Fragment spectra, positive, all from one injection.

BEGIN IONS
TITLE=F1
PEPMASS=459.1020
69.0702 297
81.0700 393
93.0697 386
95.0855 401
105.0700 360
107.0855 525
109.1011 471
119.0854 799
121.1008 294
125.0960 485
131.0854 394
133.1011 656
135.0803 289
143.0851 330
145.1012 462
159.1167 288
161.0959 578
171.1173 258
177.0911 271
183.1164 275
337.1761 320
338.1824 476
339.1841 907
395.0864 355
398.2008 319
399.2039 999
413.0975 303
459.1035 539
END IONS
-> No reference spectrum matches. No confident formula. Losses from the precursor: CH2O2 to 413.0975, CH2O2 + H2O to 395.0864. Small ions: 159.1167 C12H15+, 145.1012 C11H13+, 143.0851 C11H11+, 135.0803 C9H11O+, 133.1011 C10H13+, 131.0854 C10H11+, 125.0960 C8H13O+, 121.1008 C9H13+, 119.0854 C9H11+, 109.1011 C8H13+, 107.0855 C8H11+, 105.0700 C8H9+, 95.0855 C7H11+, 93.0697 C7H9+, 81.0700 C6H9+, 69.0702 C5H9+. Observed at 5.6 min.

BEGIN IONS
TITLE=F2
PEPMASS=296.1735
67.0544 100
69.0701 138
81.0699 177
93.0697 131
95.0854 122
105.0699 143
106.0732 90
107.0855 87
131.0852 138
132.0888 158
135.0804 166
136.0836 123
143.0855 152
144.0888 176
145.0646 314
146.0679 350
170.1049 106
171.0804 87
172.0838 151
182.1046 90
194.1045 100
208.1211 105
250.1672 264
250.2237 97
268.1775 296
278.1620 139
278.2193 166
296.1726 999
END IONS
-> Best ion formula, uncertain: C20H23O2+. The selected precursor is its M+1 isotope peak. Observed at 5.8 min.

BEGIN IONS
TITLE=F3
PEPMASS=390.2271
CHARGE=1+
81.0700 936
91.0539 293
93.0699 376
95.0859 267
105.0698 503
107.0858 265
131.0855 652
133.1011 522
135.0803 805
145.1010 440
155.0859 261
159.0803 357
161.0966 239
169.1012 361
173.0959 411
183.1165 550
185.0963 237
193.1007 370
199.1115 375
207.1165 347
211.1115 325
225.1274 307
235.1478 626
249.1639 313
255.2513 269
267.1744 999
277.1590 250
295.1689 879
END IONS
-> Best ion formula, uncertain: C22H32NO5+. Estimated probability 0.82. Observed at 5.9 min.
Assigned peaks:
81.0700: C6H9+
91.0539: C7H7+
93.0699: C7H9+
95.0859: C7H11+
105.0698: C8H9+
107.0858: C8H11+
131.0855: C10H11+
133.1011: C10H13+
135.0803: C9H11O+
145.1010: C11H13+
155.0859: C12H11+
159.0803: C11H11O+
161.0966: C11H13O+
169.1012: C13H13+
173.0959: C12H13O+
183.1165: C14H15+
185.0963: C13H13O+
193.1007: C15H13+ (C7H19NO5 lost)
199.1115: C14H15O+ (C8H17NO4 lost)
207.1165: C16H15+ (C6H17NO5 lost)
211.1115: C15H15O+ (C7H17NO4 lost)
225.1274: C16H17O+ (C6H15NO4 lost)
249.1639: C19H21+ (C3H11NO5 lost)
267.1744: C19H23O+ (C3H9NO4 lost)
277.1590: C20H21O+ (C2H11NO4 lost)
295.1689: C20H23O2+ (C2H9NO3 lost)

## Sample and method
Source given for the study: environmental samples
Instrument: Q Exactive
Method: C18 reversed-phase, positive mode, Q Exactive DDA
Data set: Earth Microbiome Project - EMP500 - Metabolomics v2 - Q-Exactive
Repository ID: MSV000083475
